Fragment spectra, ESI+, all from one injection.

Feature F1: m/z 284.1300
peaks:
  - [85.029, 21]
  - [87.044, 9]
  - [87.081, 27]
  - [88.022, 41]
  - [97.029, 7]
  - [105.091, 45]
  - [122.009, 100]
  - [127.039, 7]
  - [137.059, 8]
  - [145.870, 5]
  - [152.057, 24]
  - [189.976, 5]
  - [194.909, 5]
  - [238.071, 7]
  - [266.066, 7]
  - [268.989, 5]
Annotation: Low-mass fragments fit 127.039 C6H7O3+, 105.091 C5H13O2+, 97.029 C5H5O2+, 87.081 C5H11O+, 87.044 C4H7O2+, 85.029 C4H5O2+. No confident formula. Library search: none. Retention 0.5 min.

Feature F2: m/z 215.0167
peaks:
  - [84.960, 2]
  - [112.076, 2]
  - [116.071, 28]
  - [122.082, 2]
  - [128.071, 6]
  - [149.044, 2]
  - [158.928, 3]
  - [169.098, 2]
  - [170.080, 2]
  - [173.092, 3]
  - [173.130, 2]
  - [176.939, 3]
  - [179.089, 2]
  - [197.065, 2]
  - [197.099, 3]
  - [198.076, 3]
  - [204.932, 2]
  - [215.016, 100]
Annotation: Reads as inorganic or metal-containing ion. A better scan would help confirm this. Retention 0.5 min.

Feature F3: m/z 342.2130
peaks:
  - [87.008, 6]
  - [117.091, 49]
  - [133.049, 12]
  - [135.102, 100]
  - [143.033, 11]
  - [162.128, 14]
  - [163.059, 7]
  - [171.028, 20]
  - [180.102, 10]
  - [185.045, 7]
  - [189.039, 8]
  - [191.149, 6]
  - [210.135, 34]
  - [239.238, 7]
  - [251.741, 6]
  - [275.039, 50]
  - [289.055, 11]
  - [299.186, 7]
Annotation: Low-mass fragments fit 135.102 C6H15O3+, 117.091 C6H13O2+, 87.008 C3H3O3+. No confident formula. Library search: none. Retention 0.5 min.

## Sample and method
Sample origin: Cucumis melo
Instrument: q-exactive
This injection: time: 45 days plant; material: leaf; treatment: seed bacterization with Bacillus subtilis 3610
Title: Bacterized plants 2 - control and 3610
